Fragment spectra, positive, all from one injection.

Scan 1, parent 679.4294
m_z=135.1172 | I=0.246 | ion=C10H15+
m_z=153.1266 | I=0.851 | ion=C10H17O+
m_z=163.1501 | I=0.721
m_z=164.1530 | I=0.150
m_z=171.1375 | I=0.888 | ion=C10H19O2+
m_z=172.1379 | I=0.099
m_z=181.1588 | I=0.985 | ion=C12H21O+
m_z=182.1613 | I=0.101
m_z=199.1699 | I=1.000 | ion=C12H23O2+
m_z=200.1737 | I=0.102
m_z=217.1792 | I=0.110 | ion=C12H25O3+
m_z=239.0907 | I=0.260 | ion=C12H15O5+
m_z=275.1141 | I=0.122 | ion=C12H19O7+
m_z=293.1209 | I=0.118 | ion=C12H21O8+
Interpretation: [M+H]+ of C34H62O13; a weak lead is CCCCCCCCCC(CC(=O)OC(CCCCCCC)CC(=O)O)OC1OC(C)C(O)C(O)C1OC1OC(C)C(O)C(O)C1O or something close to it. (p = 0.52). Observed at 324 s.
Ranked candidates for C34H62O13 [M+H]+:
- 0.18 CCCCCCCCCC(CC(=O)OC(CCCCCCC)CC(=O)O)OC1OC(C)C(O)C(O)C1OC1OC(C)C(O)C(O)C1O
- 0.14 CCCCCCCCCC(CC(=O)O)OC(=O)CC(CCCCCCC)OC1OC(C)C(O)C(O)C1OC1OC(C)C(O)C(O)C1O
- 0.68 none of these

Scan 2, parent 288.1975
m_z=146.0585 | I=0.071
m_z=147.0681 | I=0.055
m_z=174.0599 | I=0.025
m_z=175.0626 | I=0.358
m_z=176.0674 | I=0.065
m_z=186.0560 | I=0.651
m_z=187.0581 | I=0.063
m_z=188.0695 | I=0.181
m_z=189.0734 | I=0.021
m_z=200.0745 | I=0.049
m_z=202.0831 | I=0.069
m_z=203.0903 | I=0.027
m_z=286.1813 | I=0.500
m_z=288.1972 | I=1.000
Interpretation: Best ion formula, uncertain: C18H26NO2+. A better scan would help confirm this. Observed at 330 s.

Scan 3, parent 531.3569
m_z=95.0842 | I=0.161 | ion=C7H11+
m_z=107.0859 | I=0.067 | ion=C8H11+
m_z=111.0847 | I=0.057
m_z=121.1011 | I=0.082 | ion=C9H13+
m_z=135.1164 | I=0.341 | ion=C10H15+
m_z=136.1135 | I=0.066
m_z=137.1300 | I=0.274
m_z=153.1267 | I=1.000 | ion=C10H17O+
m_z=154.1311 | I=0.084
m_z=161.1326 | I=0.388 | ion=C12H17+
m_z=163.1470 | I=0.081 | ion=C12H19+
m_z=171.1389 | I=0.432 | ion=C10H19O2+
m_z=179.1436 | I=0.430 | ion=C12H19O+
m_z=181.1542 | I=0.094
Interpretation: Ion C28H51O9+, likely [M+H]+ of C28H50O9; structure open. (p = 0.92). Observed at 335 s.
Ranked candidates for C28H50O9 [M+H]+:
- 0.30 CCCCCCC=CCC(CC(=O)OC(CCCCCCC)CC(=O)O)OC1OC(C)C(O)C(O)C1O
- 0.05 CCCCCCC=CCC(CC(=O)O)OC(=O)CC(CCCCCCC)OC1OC(C)C(O)C(O)C1O (in silico)
- 0.65 none of these

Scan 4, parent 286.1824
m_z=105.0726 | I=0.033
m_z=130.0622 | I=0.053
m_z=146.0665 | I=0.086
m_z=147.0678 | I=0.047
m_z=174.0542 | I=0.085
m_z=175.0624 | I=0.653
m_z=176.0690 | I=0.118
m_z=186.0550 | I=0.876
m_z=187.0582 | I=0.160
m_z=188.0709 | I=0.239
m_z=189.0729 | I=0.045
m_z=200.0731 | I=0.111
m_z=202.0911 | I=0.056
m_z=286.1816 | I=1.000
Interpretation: Likely calcium adduct ion: CaC15H29NNa+. (p = 0.79). Observed at 336 s.

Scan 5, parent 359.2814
m_z=83.0464 | I=0.172
m_z=93.0706 | I=0.152 | ion=C7H9+
m_z=95.0816 | I=0.113
m_z=97.0645 | I=0.166 | ion=C6H9O+
m_z=98.0719 | I=0.096
m_z=107.0835 | I=0.101
m_z=109.1048 | I=0.144
m_z=111.0870 | I=0.099
m_z=125.1306 | I=0.090 | ion=C9H17+
m_z=135.1180 | I=0.699 | ion=C10H15+
m_z=153.1285 | I=1.000 | ion=C10H17O+
m_z=154.1340 | I=0.132
m_z=172.1436 | I=0.085
m_z=283.2950 | I=0.090
Interpretation: Best ion formula, uncertain: C20H39O5+. A better scan would help confirm this. (p = 0.71). Observed at 339 s.

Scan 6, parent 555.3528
m_z=169.0479 | I=0.094
m_z=187.0630 | I=0.063
m_z=211.1300 | I=0.341 | ion=C10H20NaO3+
m_z=239.1654 | I=0.223 | ion=C14H23O3+
m_z=240.1736 | I=0.055
m_z=313.0983 | I=0.049
m_z=357.1884 | I=0.442
m_z=358.1907 | I=0.053
m_z=385.2186 | I=0.309
m_z=386.2214 | I=0.055
m_z=409.2927 | I=0.614 | ion=C22H42NaO5+
m_z=410.2948 | I=0.134
m_z=553.3388 | I=0.062
m_z=555.3505 | I=1.000 | ion=C28H52NaO9+ precursor
Interpretation: [M+Na]+ of C28H52O9; a weak lead is CCCCCCCCCC(CC(=O)O)OC(=O)CC(CCCCCCC)OC1OC(C)C(O)C(O)C1O or something close to it. Likely class: Fatty Acyls. (p = 0.51). Observed at 340 s.
Ranked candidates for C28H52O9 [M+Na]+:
- 0.41 CCCCCCCCCC(CC(=O)O)OC(=O)CC(CCCCCCC)OC1OC(C)C(O)C(O)C1O
- 0.14 CCCCCCCCCC(CC(=O)OC(CCCCCCC)CC(=O)O)OC1OC(C)C(O)C(O)C1O
- 0.45 none of these

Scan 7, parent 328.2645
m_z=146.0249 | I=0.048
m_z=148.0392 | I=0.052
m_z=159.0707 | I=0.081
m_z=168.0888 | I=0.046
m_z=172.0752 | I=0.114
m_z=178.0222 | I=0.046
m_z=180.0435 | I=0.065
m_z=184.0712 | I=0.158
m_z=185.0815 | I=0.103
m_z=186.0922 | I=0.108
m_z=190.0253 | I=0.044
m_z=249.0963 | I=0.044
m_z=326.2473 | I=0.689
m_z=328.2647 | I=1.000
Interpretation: Composition C22H34NO+; not identified further. Observed at 345 s.

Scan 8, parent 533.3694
m_z=95.0853 | I=0.095 | ion=C7H11+
m_z=107.0871 | I=0.084 | ion=C8H11+
m_z=121.1005 | I=0.104 | ion=C9H13+
m_z=125.0958 | I=0.084 | ion=C8H13O+
m_z=135.1173 | I=0.370 | ion=C10H15+
m_z=153.1266 | I=0.871 | ion=C10H17O+
m_z=154.1314 | I=0.138
m_z=163.1484 | I=0.805 | ion=C12H19+
m_z=164.1555 | I=0.088
m_z=171.1377 | I=0.445 | ion=C10H19O2+
m_z=172.1446 | I=0.078
m_z=181.1596 | I=1.000 | ion=C12H21O+
m_z=182.1616 | I=0.075
m_z=199.1688 | I=0.492 | ion=C12H23O2+
Interpretation: [M+H]+ of C28H52O9; a weak lead is CCCCCCCCCC(CC(=O)OC(CCCCCCC)CC(=O)O)OC1OC(C)C(O)C(O)C1O or something close to it. Likely class: Fatty Acyls. (p = 0.52). Observed at 349 s.
Ranked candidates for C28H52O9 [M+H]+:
- 0.26 CCCCCCCCCC(CC(=O)OC(CCCCCCC)CC(=O)O)OC1OC(C)C(O)C(O)C1O
- 0.18 CCCCCCCCCC(CC(=O)O)OC(=O)CC(CCCCCCC)OC1OC(C)C(O)C(O)C1O
- 0.56 none of these

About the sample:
Organism: Pseudomonas aeruginosa
Mass spectrometer: microTOF LC
Preparation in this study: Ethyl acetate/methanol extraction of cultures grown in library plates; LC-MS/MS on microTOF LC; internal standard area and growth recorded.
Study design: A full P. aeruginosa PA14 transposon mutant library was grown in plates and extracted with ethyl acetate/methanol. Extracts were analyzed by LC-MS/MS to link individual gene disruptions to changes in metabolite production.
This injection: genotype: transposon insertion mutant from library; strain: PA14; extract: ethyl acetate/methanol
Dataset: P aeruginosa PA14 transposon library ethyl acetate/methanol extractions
